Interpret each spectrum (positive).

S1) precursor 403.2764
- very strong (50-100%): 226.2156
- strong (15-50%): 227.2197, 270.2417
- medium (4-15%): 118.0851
Tentative composition C20H39N2O6+. Likely class: Carboxylic acids and derivatives. (p = 0.67). Retention 4.5 min.
Possible structures for C20H38N2O6 [M+H]+ (probability): 28% CCCCCCCCCCCC(=O)N(CCO)CCN(CC(=O)O)CC(=O)O | 10% CCCCCCCCCCCC(=O)NCCN(CCOCC(=O)O)CC(=O)O | 62% something else
Peaks: 270.2417 = C16H32NO2+ (C4H7NO4 lost) | 226.2156 = C14H28NO+ (C6H11NO5 lost) | 118.0851 = C5H12NO2+

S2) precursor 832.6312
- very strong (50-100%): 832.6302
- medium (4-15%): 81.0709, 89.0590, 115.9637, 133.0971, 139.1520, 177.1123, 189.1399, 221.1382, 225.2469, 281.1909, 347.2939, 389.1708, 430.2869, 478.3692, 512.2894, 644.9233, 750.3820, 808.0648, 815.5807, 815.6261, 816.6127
Low-mass fragments fit 89.0590 C4H9O2+, 81.0709 C6H9+. Retention 7.8 min.

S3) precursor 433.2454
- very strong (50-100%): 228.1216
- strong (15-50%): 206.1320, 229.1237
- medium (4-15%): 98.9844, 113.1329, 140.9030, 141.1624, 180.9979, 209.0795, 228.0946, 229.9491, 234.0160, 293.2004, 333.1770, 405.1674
Low-mass fragments fit 141.1624 C10H21+, 113.1329 C8H17+. Retention 9.0 min.

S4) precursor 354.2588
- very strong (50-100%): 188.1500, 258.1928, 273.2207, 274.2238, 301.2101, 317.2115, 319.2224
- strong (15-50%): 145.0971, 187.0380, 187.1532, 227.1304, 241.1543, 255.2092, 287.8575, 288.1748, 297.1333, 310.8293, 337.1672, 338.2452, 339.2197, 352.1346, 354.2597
Losses from the precursor: H2O + NH3 to 319.2224. Retention 5.1 min.

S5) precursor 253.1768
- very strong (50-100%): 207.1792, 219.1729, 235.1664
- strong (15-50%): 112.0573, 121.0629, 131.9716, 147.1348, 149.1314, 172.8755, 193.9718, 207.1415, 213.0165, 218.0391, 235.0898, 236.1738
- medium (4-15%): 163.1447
Tentative composition C15H25O3+. This scan alone may not settle the call. Much of the strong signal is not assigned to this ion. Retention 5.2 min.

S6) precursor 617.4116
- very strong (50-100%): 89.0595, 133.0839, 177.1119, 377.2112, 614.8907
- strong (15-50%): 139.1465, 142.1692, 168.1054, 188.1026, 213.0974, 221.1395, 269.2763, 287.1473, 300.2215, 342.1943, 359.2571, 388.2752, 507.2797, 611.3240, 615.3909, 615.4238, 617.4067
Low-mass fragments fit 139.1465 C10H19+, 89.0595 C4H9O2+. Retention 7.6 min.

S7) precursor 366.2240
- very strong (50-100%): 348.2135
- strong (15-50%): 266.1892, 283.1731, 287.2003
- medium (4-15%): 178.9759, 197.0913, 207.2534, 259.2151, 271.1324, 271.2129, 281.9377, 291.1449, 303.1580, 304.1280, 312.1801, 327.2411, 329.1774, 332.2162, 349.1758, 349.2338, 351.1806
Ranked ion formulas (unconfirmed): C18H33NNaO5+ (score 0.52, explains 69%). Top candidate: [M+Na]+ of C18H33NO5. Assuming C18H33NNaO5+: main product ions: 348.2135 C18H31NNaO4+, 287.2003 C17H28NaO2+. Losses from the precursor: H2O to 348.2135. Retention 3.9 min.

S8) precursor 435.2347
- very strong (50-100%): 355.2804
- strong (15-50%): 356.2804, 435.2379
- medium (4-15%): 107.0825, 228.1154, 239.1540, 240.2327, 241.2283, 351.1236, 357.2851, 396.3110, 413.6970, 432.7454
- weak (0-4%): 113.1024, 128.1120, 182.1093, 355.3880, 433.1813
[M+Na]+ of C19H40O7S; a weak lead is 2-[2-(2-tridecoxyethoxy)ethoxy]ethyl hydrogen sulfate, CCCCCCCCCCCCCOCCOCCOCCOS(=O)(=O)O or something close to it. This scan alone may not settle the call. (p = 0.70). Retention 6.1 min.
Possible structures for C19H40O7S [M+Na]+ (probability): 70% 2-[2-(2-tridecoxyethoxy)ethoxy]ethyl hydrogen sulfate, CCCCCCCCCCCCCOCCOCCOCCOS(=O)(=O)O | 30% something else
Peaks: 435.2379 = precursor | 355.2804 = C19H40NaO4+ (SO3 lost)

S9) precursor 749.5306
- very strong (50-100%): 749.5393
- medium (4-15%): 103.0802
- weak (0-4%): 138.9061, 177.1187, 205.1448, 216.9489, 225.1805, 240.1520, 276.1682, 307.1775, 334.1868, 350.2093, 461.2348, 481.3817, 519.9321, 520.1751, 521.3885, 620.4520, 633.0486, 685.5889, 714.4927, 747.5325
Tentative composition C38H78NaO12+. Another ion of the same compound would help confirm this. Retention 7.9 min.

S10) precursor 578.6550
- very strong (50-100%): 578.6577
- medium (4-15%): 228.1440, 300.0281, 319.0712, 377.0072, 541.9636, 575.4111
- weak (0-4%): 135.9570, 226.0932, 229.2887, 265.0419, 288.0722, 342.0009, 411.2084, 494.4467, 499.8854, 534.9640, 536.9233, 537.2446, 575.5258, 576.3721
Tentative composition C40H84N+. This scan alone may not settle the call. Retention 9.8 min.

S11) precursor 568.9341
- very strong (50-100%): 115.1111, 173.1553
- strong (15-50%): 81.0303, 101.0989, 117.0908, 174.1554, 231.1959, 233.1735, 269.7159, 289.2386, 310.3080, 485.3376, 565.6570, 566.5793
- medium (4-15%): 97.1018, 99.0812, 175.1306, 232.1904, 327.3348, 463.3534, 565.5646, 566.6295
Low-mass fragments fit 173.1553 C10H21O2+, 97.1018 C7H13+. Retention 8.7 min.

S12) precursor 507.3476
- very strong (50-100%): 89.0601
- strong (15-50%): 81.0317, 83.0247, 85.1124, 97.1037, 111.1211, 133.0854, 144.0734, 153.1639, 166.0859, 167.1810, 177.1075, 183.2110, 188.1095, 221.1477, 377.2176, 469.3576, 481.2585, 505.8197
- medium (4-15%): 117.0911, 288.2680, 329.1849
Low-mass fragments fit 167.1810 C12H23+, 153.1639 C11H21+, 89.0601 C4H9O2+, 83.0247 C3H3N2O+. Retention 7.7 min.

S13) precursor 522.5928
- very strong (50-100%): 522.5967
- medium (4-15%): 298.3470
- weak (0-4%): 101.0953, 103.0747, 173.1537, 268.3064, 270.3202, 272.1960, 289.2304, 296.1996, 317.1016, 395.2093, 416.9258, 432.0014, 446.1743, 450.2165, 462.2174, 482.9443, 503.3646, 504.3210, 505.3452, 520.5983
Tentative composition C36H76N+. This scan alone may not settle the call. Retention 8.4 min.

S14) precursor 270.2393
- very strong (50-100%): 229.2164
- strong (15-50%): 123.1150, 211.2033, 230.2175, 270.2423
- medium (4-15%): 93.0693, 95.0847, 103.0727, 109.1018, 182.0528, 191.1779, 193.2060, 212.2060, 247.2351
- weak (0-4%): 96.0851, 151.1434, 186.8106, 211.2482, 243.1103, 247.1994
Tentative composition C16H32NO2+. This scan alone may not settle the call. (p = 0.78). Retention 7.0 min.
Peaks: 270.2423 = precursor | 229.2164 = C14H29O2+ (C2H3N lost) | 211.2033 = C14H27O+ (C2H5NO lost) | 191.1779 = C14H23+ (C2H9NO2 lost) | 123.1150 = C9H15+ (C7H17NO2 lost) | 109.1018 = C8H13+ (C8H19NO2 lost) | 95.0847 = C7H11+ (C9H21NO2 lost) | 93.0693 = C7H9+ (C9H23NO2 lost)

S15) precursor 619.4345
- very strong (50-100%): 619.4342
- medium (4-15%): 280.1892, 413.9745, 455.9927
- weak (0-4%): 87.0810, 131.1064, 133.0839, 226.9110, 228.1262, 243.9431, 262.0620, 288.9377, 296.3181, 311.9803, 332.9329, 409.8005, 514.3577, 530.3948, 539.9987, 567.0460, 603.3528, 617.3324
Tentative composition C31H64NaO10+. Another ion of the same compound would help confirm this. Retention 6.9 min.

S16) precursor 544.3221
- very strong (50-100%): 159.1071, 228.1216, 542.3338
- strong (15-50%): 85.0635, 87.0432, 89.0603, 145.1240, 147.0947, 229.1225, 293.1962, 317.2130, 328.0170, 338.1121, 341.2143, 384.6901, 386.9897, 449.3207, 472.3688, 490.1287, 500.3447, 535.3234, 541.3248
Low-mass fragments fit 145.1240 C8H17O2+, 89.0603 C4H9O2+, 87.0432 C4H7O2+. Retention 5.6 min.

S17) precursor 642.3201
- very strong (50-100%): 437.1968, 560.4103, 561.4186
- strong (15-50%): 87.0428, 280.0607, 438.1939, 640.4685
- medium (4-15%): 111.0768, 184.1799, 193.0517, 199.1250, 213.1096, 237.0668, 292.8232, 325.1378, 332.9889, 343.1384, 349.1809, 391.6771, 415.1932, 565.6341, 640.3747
Low-mass fragments fit 87.0428 C4H7O2+. Retention 5.3 min.

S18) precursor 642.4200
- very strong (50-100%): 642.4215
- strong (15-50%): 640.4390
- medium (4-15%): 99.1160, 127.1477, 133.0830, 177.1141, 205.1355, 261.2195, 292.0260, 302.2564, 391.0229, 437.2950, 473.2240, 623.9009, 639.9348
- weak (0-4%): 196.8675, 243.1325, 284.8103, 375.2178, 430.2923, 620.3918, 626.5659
Low-mass fragments fit 127.1477 C9H19+, 99.1160 C7H15+. Retention 8.2 min.

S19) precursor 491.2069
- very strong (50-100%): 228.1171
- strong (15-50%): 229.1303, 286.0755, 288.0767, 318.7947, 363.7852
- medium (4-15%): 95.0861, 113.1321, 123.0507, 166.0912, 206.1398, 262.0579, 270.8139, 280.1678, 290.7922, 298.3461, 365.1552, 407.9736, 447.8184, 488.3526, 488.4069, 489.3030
Low-mass fragments fit 113.1321 C8H17+, 95.0861 C7H11+. Retention 9.7 min.

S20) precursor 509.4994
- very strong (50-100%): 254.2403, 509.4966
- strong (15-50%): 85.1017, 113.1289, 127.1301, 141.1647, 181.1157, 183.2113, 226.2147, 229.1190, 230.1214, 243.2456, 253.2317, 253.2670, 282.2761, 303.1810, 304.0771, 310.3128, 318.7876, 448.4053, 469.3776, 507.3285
Low-mass fragments fit 141.1647 C10H21+, 85.1017 C6H13+. Retention 9.7 min.

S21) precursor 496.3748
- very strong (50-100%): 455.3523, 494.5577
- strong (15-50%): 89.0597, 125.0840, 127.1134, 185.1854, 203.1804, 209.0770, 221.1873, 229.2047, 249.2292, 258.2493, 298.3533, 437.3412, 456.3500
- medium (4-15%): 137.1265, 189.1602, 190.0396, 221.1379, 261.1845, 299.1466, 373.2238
Tentative composition C32H50NO3+. Another ion of the same compound would help confirm this. Retention 7.5 min.

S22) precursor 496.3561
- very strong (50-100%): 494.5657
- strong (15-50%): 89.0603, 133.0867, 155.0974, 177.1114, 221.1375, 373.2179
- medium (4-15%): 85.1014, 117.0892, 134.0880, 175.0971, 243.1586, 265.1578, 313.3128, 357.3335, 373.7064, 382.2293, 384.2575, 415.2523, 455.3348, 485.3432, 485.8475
Low-mass fragments fit 89.0603 C4H9O2+, 85.1014 C6H13+. Retention 7.7 min.

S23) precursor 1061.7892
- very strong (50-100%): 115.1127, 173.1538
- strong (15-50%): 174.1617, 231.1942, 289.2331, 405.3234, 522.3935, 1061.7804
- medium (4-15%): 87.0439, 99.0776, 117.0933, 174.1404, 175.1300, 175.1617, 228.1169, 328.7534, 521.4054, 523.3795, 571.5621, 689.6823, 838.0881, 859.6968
Low-mass fragments fit 174.1617 C8H20N3O+, 87.0439 C4H7O2+. Retention 8.5 min.

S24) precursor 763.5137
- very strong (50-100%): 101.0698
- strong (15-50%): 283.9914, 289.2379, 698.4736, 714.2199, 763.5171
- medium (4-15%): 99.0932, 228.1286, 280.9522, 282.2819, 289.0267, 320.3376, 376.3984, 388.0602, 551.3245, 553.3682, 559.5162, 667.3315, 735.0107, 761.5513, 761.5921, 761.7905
Low-mass fragments fit 101.0698 C4H9N2O+, 99.0932 C5H11N2+. Retention 9.5 min.

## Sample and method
Sample origin: Homo sapiens
Instrument: maXis
Preparation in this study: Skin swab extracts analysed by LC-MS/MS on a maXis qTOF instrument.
This injection: material: skin swab extract
Dataset: skin swabs
Accession: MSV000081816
